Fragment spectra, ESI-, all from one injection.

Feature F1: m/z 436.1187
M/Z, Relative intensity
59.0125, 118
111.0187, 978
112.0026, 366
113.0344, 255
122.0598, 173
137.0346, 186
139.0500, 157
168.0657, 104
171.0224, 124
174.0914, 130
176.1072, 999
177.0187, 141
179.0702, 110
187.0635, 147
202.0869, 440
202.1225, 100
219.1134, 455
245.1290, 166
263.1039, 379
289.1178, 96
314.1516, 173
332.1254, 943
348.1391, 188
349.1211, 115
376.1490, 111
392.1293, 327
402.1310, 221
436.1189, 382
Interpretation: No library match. Formula: undetermined. Mass differences fit H2S to 402.1310, CO2 to 392.1293. Energy setting: 27.5.

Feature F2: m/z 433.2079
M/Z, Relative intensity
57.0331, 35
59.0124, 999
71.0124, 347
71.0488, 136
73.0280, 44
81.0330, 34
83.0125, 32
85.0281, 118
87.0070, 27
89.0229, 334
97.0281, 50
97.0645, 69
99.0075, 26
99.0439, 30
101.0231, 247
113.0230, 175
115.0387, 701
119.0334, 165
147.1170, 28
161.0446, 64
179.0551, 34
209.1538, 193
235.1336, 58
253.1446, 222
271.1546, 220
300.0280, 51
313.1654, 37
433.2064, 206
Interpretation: Best ion formula, uncertain: C20H33O10-. The call may need more than this one scan. Energy setting: 27.5.

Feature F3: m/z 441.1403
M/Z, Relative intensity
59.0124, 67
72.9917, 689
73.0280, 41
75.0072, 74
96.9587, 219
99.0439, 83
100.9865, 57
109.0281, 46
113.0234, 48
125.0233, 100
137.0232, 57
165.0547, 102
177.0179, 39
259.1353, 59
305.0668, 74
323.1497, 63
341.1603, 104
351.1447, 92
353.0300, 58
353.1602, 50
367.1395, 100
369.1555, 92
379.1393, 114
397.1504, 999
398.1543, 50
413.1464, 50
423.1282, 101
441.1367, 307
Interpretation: Best ion formula, uncertain: C20H25O11-. (p = 0.59). Energy setting: 27.5.
Assigned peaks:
  441.1367: precursor
  413.1464: C19H25O10-
  397.1504: C19H25O9-
  379.1393: C19H23O8-
  369.1555: C18H25O8-
  367.1395: C18H23O8-
  353.1602: C18H25O7-
  351.1447: C18H23O7-
  341.1603: C17H25O7-
  323.1497: C17H23O6-
  305.0668: C15H13O7-
  259.1353: C16H19O3-

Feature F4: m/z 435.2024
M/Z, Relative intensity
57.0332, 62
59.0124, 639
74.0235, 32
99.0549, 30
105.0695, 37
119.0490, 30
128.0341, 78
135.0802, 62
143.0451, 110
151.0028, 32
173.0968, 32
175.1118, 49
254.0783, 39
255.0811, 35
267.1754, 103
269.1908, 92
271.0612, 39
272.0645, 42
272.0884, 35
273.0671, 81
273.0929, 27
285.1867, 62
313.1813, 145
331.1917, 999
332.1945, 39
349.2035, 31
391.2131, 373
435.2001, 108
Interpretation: Likely formula C23H32O8 ([M-H]-, ion C23H31O8-). (p = 0.79). Energy setting: 27.5.
Assigned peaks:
  435.2001: precursor
  391.2131: C22H31O6-
  331.1917: C20H27O4-
  313.1813: C20H25O3-
  285.1867: C19H25O2-
  269.1908: C19H25O-
  267.1754: C19H23O-

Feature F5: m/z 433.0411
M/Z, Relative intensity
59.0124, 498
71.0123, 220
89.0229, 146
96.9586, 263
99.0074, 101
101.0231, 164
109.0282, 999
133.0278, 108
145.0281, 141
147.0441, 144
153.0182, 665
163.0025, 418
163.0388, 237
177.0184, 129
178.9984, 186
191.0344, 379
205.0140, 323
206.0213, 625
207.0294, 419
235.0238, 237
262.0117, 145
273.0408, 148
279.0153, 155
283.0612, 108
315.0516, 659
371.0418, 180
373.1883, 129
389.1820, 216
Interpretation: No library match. Tentative formulas, best first: C15H18ClN4O5S2- (91% of fragment height). Energy setting: 27.5.

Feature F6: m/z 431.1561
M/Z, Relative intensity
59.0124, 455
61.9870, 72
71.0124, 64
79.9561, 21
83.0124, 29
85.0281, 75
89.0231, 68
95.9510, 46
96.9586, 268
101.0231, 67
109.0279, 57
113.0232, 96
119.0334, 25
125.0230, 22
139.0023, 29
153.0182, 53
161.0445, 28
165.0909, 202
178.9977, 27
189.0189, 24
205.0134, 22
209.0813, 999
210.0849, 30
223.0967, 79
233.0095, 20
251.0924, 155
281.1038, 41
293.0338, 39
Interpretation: Likely formula C19H28O11 ([M-H]-, ion C19H27O11-). (p = 0.78). Energy setting: 27.5.
Assigned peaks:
  281.1038: C14H17O6-
  251.0924: C13H15O5-
  209.0813: C11H13O4-

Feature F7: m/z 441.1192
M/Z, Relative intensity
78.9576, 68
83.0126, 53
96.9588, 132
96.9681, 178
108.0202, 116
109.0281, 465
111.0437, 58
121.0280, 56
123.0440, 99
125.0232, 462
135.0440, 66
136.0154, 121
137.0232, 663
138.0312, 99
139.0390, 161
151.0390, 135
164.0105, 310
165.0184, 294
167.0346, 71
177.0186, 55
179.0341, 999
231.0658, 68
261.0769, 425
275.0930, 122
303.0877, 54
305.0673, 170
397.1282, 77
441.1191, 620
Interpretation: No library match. Formula: undetermined. Small ions: 138.0312 C5H4N3O2-, 108.0202 C4H2N3O-. Energy setting: 27.5.

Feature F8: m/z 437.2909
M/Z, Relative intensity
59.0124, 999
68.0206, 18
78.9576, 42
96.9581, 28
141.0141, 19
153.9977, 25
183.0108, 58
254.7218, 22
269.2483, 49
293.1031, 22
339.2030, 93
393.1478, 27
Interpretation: Best ion formula, uncertain: C25H41O6-. Energy setting: 27.5.

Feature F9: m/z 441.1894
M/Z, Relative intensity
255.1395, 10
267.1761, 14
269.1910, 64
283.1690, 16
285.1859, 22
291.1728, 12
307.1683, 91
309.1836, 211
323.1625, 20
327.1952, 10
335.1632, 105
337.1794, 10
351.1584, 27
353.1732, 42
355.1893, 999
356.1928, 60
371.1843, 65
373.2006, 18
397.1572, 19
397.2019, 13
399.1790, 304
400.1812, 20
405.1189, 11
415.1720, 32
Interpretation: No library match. Formula: undetermined. Mass differences fit C2H2O to 399.1790, C3H2O3 to 355.1893. Energy setting: 27.5.

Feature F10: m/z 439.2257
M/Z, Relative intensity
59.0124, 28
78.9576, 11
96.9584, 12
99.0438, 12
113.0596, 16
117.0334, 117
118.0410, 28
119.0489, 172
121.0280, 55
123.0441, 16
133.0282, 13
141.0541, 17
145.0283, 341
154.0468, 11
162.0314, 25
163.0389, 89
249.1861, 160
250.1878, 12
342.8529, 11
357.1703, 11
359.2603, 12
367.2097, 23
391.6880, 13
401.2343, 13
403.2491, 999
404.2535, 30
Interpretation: Likely formula C24H36O5 ([M+Cl]-, ion C24H36ClO5-). (p = 0.78). Energy setting: 27.5.
Assigned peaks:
  403.2491: C24H35O5-
  249.1861: C16H25O2-

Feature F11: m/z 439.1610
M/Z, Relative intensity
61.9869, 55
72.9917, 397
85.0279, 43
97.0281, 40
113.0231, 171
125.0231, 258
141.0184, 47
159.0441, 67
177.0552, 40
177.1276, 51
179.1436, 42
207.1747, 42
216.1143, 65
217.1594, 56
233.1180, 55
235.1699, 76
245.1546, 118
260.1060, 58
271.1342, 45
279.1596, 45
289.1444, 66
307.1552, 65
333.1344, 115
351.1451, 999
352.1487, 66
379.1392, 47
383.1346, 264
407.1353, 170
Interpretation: Best ion formula, uncertain: C21H27O10-. (p = 0.59). Energy setting: 27.5.
Assigned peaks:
  407.1353: C20H23O9-
  383.1346: C18H23O9-
  379.1392: C19H23O8-
  351.1451: C18H23O7-
  333.1344: C18H21O6-
  307.1552: C17H23O5-
  289.1444: C17H21O4-
  279.1596: C16H23O4-
  271.1342: C17H19O3-
  245.1546: C16H21O2-
  235.1699: C15H23O2-
  233.1180: C14H17O3-
  217.1594: C15H21O-
  207.1747: C14H23O-
  179.1436: C12H19O-
  177.0552: C10H9O3-

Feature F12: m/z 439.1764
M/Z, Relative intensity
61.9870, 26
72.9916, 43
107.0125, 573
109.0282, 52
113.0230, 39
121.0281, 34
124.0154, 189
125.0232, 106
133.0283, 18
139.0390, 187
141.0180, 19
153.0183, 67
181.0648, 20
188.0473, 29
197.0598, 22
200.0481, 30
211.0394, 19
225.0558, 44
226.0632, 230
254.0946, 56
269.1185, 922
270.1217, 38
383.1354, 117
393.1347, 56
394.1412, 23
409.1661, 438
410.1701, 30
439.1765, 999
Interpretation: Best ion formula, uncertain: C25H27O7-. (p = 0.61). Energy setting: 27.5.
Assigned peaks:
  439.1765: precursor
  409.1661: C24H25O6-
  393.1347: C23H21O6-
  269.1185: C17H17O3-
  226.0632: C14H10O3-•
  225.0558: C14H9O3-

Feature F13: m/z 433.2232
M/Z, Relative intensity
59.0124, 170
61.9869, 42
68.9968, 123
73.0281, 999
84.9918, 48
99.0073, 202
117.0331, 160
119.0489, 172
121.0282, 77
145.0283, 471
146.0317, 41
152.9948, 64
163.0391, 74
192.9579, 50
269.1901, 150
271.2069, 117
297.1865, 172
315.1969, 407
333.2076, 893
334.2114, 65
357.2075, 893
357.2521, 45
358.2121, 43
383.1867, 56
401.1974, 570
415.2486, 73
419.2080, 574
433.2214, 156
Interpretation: Ion formula C24H33O7-; adduct and structure open. (p = 0.95). Energy setting: 27.5.
Assigned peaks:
  433.2214: precursor
  419.2080: C23H31O7-
  401.1974: C23H29O6-
  383.1867: C23H27O5-
  357.2075: C22H29O4-
  333.2076: C20H29O4-
  315.1969: C20H27O3-
  297.1865: C20H25O2-
  271.2069: C19H27O-

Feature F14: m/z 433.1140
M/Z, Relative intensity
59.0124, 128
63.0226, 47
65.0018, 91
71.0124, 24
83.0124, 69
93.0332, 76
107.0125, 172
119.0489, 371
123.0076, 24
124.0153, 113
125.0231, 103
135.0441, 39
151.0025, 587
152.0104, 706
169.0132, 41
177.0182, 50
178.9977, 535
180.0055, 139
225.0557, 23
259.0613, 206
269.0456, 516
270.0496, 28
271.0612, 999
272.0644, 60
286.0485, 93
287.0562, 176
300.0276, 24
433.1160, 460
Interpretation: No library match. Formula: undetermined. Mass differences fit C6H10O4 to 287.0562, C6H10O5 to 271.0612. Energy setting: 27.5.

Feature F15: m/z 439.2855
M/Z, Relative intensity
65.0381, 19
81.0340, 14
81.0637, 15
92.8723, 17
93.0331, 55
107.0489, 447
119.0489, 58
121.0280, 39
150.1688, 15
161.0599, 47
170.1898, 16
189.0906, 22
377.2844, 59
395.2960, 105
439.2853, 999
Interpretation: Best ion formula, uncertain: C28H39O4-. Energy setting: 27.5.

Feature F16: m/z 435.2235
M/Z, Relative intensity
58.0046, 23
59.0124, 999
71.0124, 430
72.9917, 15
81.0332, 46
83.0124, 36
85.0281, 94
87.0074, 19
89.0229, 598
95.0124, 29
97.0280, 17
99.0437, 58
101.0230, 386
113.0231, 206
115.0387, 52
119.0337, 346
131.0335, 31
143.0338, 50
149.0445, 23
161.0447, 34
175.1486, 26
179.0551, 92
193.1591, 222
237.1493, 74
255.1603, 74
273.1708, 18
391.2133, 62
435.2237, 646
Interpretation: Best ion formula, uncertain: C20H35O10-. The call may need more than this one scan. Energy setting: 27.5.

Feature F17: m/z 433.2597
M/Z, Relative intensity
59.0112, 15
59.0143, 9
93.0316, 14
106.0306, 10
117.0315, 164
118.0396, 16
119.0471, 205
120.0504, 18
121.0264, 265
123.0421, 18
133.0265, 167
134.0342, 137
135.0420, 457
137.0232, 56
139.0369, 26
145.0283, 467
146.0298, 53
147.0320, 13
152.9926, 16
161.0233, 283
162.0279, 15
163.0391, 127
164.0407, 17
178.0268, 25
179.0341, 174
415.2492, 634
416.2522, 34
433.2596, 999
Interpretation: Likely formula C25H38O6 ([M-H]-, ion C25H37O6-). Energy setting: 27.5.

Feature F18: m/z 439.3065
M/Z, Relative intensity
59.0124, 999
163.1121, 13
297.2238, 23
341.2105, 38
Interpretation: Best ion formula, uncertain: C25H43O6-. Energy setting: 27.5.

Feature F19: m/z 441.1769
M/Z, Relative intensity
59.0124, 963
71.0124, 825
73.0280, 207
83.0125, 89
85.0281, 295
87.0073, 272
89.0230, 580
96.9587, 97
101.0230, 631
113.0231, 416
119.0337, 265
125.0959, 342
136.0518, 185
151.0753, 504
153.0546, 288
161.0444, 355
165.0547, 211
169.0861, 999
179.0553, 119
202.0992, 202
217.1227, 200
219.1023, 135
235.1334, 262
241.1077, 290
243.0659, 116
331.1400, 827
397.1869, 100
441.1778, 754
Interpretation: Likely formula C21H30O10 ([M-H]-, ion C21H29O10-). Energy setting: 27.5.

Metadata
Study organism: Ginkgo biloba
MS platform: Q Exactive
Project: Reference metabolome of Ginkgo biloba, several tissues, redundant spectra removed
